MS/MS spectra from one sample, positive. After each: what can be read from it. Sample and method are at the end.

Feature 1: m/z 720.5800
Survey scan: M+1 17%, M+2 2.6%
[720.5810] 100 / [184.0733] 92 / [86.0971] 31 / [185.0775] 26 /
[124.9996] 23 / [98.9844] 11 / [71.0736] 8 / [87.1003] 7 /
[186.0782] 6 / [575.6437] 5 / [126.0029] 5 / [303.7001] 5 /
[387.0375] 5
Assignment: Tentatively the lipid PC O-32:1 (C40H80NO7P, [M+H]+). The selected precursor is its M+2 isotope peak. Confidence 0.60. RT = 813 s

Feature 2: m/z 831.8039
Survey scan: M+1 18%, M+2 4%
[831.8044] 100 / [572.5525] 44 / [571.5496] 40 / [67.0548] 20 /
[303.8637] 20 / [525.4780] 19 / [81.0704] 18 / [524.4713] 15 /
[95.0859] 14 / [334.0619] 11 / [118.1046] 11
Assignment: Low-mass fragments fit 95.0859 C7H11+, 81.0704 C6H9+, 67.0548 C5H7+. No formula scored well. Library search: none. RT = 1085 s

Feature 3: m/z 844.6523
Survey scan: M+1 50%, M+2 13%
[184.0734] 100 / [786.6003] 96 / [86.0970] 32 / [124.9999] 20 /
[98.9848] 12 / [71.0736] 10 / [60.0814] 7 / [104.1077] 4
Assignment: Low-mass fragments fit 86.0970 C5H12N+, 60.0814 C3H10N+. No formula scored well. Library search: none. RT = 836 s

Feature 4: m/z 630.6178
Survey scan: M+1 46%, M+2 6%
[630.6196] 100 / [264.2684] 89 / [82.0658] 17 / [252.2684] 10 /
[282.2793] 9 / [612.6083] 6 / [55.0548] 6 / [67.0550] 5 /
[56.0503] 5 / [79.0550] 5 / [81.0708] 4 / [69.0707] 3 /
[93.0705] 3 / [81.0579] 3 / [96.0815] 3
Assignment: Ion formula C42H80NO2+; adduct and structure open. RT = 965 s

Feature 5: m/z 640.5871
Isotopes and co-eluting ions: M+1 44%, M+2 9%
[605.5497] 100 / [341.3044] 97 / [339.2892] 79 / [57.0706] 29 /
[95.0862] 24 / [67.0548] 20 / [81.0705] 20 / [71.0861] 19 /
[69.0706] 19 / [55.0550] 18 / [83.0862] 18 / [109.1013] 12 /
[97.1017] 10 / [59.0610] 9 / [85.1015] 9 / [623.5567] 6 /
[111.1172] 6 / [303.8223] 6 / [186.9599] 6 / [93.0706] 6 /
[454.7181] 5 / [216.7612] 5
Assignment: Ion formula C39H78NO5+; adduct and structure open. RT = 959 s

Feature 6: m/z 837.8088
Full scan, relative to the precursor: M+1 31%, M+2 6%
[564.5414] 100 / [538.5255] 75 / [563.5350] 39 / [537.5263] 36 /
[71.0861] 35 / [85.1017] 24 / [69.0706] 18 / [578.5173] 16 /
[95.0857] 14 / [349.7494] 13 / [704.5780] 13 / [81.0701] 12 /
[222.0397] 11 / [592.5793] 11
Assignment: Ion formula C53H106NO5+; adduct and structure open. The selected precursor is its M+1 isotope peak. RT = 1128 s

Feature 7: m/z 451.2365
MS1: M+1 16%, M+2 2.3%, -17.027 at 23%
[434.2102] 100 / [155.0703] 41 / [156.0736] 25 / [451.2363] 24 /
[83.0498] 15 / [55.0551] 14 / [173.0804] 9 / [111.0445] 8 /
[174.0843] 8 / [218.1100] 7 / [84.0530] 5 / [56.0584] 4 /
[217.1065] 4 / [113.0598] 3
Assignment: Ion formula C20H36NO10+; adduct and structure open. The selected precursor is its M+1 isotope peak. RT = 46 s

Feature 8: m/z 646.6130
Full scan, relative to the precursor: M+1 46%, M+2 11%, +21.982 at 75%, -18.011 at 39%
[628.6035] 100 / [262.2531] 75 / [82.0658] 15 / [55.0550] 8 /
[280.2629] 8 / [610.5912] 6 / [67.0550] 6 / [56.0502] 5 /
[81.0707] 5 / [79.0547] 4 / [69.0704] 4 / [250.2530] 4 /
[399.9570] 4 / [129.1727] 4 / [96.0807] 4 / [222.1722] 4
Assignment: Ion formula C42H80NO3+; adduct and structure open. RT = 935 s

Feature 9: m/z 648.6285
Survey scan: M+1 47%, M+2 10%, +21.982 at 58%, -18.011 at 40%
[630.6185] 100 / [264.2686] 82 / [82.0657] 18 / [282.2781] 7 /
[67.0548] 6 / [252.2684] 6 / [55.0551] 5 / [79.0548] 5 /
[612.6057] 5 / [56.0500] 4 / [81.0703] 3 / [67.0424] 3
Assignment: Ion formula C42H82NO3+; adduct and structure open. RT = 964 s

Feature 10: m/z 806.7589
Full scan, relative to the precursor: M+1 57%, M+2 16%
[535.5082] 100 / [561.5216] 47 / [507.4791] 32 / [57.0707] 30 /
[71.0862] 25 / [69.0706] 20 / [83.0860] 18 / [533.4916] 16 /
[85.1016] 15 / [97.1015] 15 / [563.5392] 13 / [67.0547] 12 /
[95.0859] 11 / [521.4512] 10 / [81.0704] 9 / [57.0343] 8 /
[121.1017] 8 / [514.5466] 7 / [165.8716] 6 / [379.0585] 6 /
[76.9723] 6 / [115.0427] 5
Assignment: Ion formula C51H100NO5+; adduct and structure open. RT = 1094 s

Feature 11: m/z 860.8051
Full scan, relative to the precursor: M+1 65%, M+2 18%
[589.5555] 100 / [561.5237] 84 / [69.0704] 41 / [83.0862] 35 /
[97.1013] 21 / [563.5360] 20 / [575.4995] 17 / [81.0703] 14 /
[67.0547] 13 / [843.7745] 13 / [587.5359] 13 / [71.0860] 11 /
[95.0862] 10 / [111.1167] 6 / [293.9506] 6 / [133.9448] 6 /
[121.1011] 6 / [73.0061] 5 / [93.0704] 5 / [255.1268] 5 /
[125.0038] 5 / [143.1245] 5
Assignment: Ion formula C55H106NO5+; adduct and structure open. RT = 1111 s

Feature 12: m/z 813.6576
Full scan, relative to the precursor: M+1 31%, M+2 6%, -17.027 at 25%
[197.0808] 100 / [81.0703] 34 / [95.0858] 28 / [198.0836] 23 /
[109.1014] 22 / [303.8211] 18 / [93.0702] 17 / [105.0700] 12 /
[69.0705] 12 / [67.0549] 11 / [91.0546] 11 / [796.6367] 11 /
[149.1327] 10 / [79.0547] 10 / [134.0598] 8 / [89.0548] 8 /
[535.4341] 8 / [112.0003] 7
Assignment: Mass differences fit NH3 to 796.6367. Low-mass fragments fit 109.1014 C8H13+, 105.0700 C8H9+, 95.0858 C7H11+, 93.0702 C7H9+, 91.0546 C7H7+, 81.0703 C6H9+, 79.0547 C6H7+, 69.0705 C5H9+, 67.0549 C5H7+. No formula scored well. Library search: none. RT = 1006 s

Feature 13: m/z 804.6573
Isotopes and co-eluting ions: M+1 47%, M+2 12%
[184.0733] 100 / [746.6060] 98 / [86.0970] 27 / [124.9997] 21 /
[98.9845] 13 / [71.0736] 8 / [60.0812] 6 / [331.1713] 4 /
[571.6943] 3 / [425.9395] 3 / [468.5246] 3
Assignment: Low-mass fragments fit 86.0970 C5H12N+, 60.0812 C3H10N+. No formula scored well. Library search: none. RT = 864 s

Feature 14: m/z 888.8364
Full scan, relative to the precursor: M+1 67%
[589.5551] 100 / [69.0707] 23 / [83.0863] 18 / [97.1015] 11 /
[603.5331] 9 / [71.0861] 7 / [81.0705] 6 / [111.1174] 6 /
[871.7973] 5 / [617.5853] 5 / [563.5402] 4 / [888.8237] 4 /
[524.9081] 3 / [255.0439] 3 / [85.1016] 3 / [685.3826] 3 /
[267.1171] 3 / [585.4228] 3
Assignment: Low-mass fragments fit 111.1174 C8H15+, 97.1015 C7H13+, 83.0863 C6H11+, 81.0705 C6H9+, 71.0861 C5H11+, 69.0707 C5H9+. No formula scored well. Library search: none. RT = 1125 s

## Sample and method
Organism: Mus musculus
Acquired on: Thermo Q Exactive HF hybrid Orbitrap
Treatment: DON (6-diazo-5-oxo-L-norleucine)
Material: Cultured cells
Sample: chromatography: HILIC; WatersTM CSH-C18 (2.1 x100 mm, 1.7 μm)
Title: Targeting Pancreatic Cancer Metabolic Dependencies through Glutamine Antagonism (Lipidomics mus musculus)
